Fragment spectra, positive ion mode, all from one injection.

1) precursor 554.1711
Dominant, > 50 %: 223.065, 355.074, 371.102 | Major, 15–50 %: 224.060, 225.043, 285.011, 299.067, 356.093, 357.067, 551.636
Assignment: Reads as siloxane background ion. Retention 5.4 min.

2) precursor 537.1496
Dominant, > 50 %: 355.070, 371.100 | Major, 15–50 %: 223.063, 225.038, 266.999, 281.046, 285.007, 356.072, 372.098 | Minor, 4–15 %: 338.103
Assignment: Reads as siloxane background ion. Retention 5.4 min.

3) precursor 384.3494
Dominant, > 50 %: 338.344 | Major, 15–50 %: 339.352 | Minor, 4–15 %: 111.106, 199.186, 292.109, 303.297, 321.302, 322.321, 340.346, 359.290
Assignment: Best ion formula, uncertain: C23H46NO3+. A better scan would help confirm this. Retention 5.5 min.

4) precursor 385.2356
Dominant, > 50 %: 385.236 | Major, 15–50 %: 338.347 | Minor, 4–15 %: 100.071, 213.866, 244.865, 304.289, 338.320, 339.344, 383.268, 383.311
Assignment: Best ion formula, uncertain: C22H34NaO4+. Another ion of the same compound would help confirm this. Retention 5.6 min.

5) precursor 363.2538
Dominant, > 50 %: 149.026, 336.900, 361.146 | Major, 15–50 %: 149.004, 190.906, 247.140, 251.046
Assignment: Best ion formula, uncertain: C22H35O4+. A better scan would help confirm this. Some main peaks are unassigned, so the spectrum may be mixed. Retention 5.6 min.

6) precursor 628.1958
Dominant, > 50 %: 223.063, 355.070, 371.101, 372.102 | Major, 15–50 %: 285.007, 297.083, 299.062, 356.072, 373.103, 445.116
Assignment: Reads as siloxane background ion. Retention 5.7 min.

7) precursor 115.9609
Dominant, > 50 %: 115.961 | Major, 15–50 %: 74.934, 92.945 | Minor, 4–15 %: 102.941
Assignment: Reads as inorganic or metal-containing ion. Retention 5.8 min.

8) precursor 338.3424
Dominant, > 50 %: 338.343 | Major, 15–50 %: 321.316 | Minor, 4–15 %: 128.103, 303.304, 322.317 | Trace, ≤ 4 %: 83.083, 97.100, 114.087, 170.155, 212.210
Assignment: Tentatively the lipid FA 22:1 amide (C22H43NO, [M+H]+). Retention 5.9 min.

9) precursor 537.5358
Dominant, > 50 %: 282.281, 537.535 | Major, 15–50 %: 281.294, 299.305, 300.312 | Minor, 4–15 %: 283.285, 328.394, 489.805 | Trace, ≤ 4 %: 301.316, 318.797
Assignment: Tentatively N-[2-(hexadecanoylamino)ethyl]hexadecanamide, CCCCCCCCCCCCCCCC(=O)NCCNC(=O)CCCCCCCCCCCCCCC or a related isomer (C34H68N2O2, [M+H]+). Retention 6.0 min.
Peak formulas, by exact mass: 281.294 = C18H37N2+; 282.281 = C18H36NO+; 299.305 = C18H39N2O+; 537.535 = precursor
Structure candidates for C34H68N2O2 [M+H]+, most likely first: N-[2-(hexadecanoylamino)ethyl]hexadecanamide, CCCCCCCCCCCCCCCC(=O)NCCNC(=O)CCCCCCCCCCCCCCC: 63%; other: 37%

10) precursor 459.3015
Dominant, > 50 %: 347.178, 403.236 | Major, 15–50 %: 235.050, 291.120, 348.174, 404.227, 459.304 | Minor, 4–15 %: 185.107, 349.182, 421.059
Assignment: Ion C28H44O3P+, likely [M+H]+ of C28H43O3P; structure open. Likely class: Benzene and substituted derivatives. A better scan would help confirm this. Retention 6.0 min.
Peak formulas, by exact mass: 235.050 = C12H12O3P+; 347.178 = C20H28O3P+; 403.236 = C24H36O3P+; 459.304 = precursor
Structure candidates for C28H43O3P [M+H]+, most likely first: bis(2,4-ditert-butylphenyl) hydrogen phosphite, CC(C)(C)c1ccc(OP(O)Oc2ccc(C(C)(C)C)cc2C(C)(C)C)c(C(C)(C)C)c1: 44%; bis(3,5-ditert-butylphenyl) hydrogen phosphite, CC(C)(C)c1cc(OP(O)Oc2cc(C(C)(C)C)cc(C(C)(C)C)c2)cc(C(C)(C)C)c1: 3%; bis(3,4-ditert-butylphenyl) hydrogen phosphite, CC(C)(C)c1ccc(OP(O)Oc2ccc(C(C)(C)C)c(C(C)(C)C)c2)cc1C(C)(C)C: 3%; other: 50%

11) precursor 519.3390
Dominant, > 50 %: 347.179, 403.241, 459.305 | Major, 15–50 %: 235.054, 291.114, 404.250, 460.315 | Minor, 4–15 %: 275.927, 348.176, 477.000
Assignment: Best ion formula, uncertain: C30H49NO4P+. The selected precursor is its M+1 isotope peak. Retention 6.0 min.

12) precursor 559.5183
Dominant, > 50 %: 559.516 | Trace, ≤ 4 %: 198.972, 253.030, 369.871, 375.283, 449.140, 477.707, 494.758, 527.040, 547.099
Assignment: Ion formula C34H68N2NaO2+; adduct and structure open. Another ion of the same compound would help confirm this. Retention 6.0 min.

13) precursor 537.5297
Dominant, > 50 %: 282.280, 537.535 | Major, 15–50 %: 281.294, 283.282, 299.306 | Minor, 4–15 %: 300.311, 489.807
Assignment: Tentatively N-[2-(hexadecanoylamino)ethyl]hexadecanamide, CCCCCCCCCCCCCCCC(=O)NCCNC(=O)CCCCCCCCCCCCCCC or a related isomer (C34H68N2O2, [M+H]+). Likely class: Fatty Acyls. Retention 6.0 min.
Peak formulas, by exact mass: 281.294 = C18H37N2+; 282.280 = C18H36NO+; 299.306 = C18H39N2O+; 537.535 = precursor
Structure candidates for C34H68N2O2 [M+H]+, most likely first: N-[2-(hexadecanoylamino)ethyl]hexadecanamide, CCCCCCCCCCCCCCCC(=O)NCCNC(=O)CCCCCCCCCCCCCCC: 66%; other: 34%

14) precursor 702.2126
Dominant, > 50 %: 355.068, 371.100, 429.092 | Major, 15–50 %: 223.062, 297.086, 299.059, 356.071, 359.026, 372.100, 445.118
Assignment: Reads as siloxane background ion. Retention 6.1 min.

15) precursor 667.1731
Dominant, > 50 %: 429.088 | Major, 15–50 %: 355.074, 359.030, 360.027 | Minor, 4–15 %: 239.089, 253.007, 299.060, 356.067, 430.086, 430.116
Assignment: Reads as siloxane background ion. A better scan would help confirm this. Retention 6.1 min.

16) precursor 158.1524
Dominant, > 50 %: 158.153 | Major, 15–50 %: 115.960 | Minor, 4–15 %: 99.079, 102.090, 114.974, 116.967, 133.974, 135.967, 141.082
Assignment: Reads as inorganic or metal-containing ion. A better scan would help confirm this. Retention 6.3 min.

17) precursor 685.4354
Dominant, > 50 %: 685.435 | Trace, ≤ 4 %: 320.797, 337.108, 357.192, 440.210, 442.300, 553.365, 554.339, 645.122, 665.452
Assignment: Ion formula C42H63NaO4P+; adduct and structure open. Another ion of the same compound would help confirm this. Retention 6.3 min.

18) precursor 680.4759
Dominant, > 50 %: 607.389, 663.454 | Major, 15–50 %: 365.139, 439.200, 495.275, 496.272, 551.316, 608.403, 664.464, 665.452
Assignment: [M+NH4]+ of C42H63O4P, probably Tris(2,4-di-tert-butylphenyl)phosphate, CC(C)(C)c1ccc(OP(=O)(Oc2ccc(C(C)(C)C)cc2C(C)(C)C)Oc2ccc(C(C)(C)C)cc2C(C)(C)C)c(C(C)(C)C)c1. Likely class: Organic phosphoric acids and derivatives. A better scan would help confirm this. Retention 6.4 min.
Peak formulas, by exact mass: 439.200 = C26H32O4P+; 607.389 = C38H56O4P+; 663.454 = C42H64O4P+
Structure candidates for C42H63O4P [M+NH4]+, most likely first: Tris(2,4-di-tert-butylphenyl)phosphate, CC(C)(C)c1ccc(OP(=O)(Oc2ccc(C(C)(C)C)cc2C(C)(C)C)Oc2ccc(C(C)(C)C)cc2C(C)(C)C)c(C(C)(C)C)c1: 73%; other: 27%

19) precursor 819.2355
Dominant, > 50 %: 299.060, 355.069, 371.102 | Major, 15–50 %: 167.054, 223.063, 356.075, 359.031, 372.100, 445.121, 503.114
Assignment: Reads as siloxane background ion. A better scan would help confirm this. Retention 6.4 min.

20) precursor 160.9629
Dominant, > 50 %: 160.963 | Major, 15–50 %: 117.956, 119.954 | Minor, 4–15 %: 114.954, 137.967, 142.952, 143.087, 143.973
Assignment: Reads as inorganic or metal-containing ion. A better scan would help confirm this. Retention 6.5 min.

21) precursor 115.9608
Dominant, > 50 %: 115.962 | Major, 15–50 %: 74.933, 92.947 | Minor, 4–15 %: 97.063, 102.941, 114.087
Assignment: Reads as inorganic or metal-containing ion. Retention 6.6 min.

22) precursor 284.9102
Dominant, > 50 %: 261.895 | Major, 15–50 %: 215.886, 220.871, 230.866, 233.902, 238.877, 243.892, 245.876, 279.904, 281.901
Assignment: Reads as inorganic or metal-containing ion. A better scan would help confirm this. Retention 6.7 min.

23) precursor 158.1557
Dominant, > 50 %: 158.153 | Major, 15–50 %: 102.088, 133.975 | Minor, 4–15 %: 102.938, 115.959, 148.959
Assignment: Reads as inorganic or metal-containing ion. A better scan would help confirm this. Retention 6.7 min.

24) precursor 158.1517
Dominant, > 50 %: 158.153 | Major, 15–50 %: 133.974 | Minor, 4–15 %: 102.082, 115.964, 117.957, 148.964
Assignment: Reads as inorganic or metal-containing ion. Retention 6.7 min.

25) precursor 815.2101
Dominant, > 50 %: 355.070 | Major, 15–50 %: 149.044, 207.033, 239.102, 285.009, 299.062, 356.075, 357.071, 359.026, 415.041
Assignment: Reads as siloxane background ion. A better scan would help confirm this. Retention 6.8 min.

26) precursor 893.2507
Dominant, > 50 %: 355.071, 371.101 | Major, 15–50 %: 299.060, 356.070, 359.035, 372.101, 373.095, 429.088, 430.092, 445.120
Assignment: Reads as siloxane background ion. A better scan would help confirm this. Retention 6.8 min.

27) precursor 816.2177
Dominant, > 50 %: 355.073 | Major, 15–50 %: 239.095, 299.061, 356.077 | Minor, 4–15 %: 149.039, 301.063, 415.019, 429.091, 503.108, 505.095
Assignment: Reads as siloxane background ion. A better scan would help confirm this. Retention 6.8 min.

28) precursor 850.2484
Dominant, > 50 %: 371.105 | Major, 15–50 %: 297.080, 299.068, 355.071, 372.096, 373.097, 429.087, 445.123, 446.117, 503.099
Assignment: Reads as siloxane background ion. A better scan would help confirm this. Retention 6.8 min.

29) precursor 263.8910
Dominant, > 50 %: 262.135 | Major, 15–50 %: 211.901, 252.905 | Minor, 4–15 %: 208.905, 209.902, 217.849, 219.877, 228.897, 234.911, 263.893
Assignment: Losses from the precursor: C2H6O to 217.849. No confident formula. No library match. Retention 7.0 min.

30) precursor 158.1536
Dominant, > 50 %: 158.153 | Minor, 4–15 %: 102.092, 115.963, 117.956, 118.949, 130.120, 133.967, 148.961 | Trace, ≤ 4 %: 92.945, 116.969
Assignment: Reads as inorganic or metal-containing ion. A better scan would help confirm this. Retention 7.0 min.

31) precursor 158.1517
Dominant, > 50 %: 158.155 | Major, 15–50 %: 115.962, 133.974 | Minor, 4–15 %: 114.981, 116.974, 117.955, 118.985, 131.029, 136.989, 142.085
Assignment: Reads as inorganic or metal-containing ion. A better scan would help confirm this. Retention 7.1 min.

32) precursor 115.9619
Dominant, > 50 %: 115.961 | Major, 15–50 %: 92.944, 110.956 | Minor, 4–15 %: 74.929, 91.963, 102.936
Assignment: Reads as inorganic or metal-containing ion. Retention 7.1 min.

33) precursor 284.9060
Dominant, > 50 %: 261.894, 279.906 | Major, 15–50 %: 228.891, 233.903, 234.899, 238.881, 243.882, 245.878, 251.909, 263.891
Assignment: Reads as inorganic or metal-containing ion. Retention 7.1 min.

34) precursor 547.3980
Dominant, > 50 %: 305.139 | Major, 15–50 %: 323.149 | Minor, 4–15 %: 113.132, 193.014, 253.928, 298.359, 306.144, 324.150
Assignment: Ion C33H55O6+, likely [M+H]+ of C33H54O6; structure open. Likely class: Benzene and substituted derivatives. Retention 7.2 min.
Peak formulas, by exact mass: 113.132 = C8H17+; 193.014 = C9H5O5+; 305.139 = C17H21O5+; 323.149 = C17H23O6+
Structure candidates for C33H54O6 [M+H]+, most likely first: Tris(2-ethylhexyl)trimellitate, CCCCC(CC)COC(=O)c1ccc(C(=O)OCC(CC)CCCC)c(C(=O)OCC(CC)CCCC)c1: 30%; trioctyl benzene-1,2,4-tricarboxylate, CCCCCCCCOC(=O)c1ccc(C(=O)OCCCCCCCC)c(C(=O)OCCCCCCCC)c1: 14%; tris(6-methylheptyl) benzene-1,2,4-tricarboxylate, CC(C)CCCCCOC(=O)c1ccc(C(=O)OCCCCCC(C)C)c(C(=O)OCCCCCC(C)C)c1: 9%; trioctan-2-yl benzene-1,2,4-tricarboxylate, CCCCCCC(C)OC(=O)c1ccc(C(=O)OC(C)CCCCCC)c(C(=O)OC(C)CCCCCC)c1: 4%; other: 43%

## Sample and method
Organism or sample type: Homo sapiens
Mass spectrometer: maXis
Study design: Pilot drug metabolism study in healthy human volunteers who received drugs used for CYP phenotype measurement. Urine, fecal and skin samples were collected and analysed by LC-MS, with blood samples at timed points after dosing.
Material: urine
Clinical group: healthy
Study: DrugMetabolism
Accession: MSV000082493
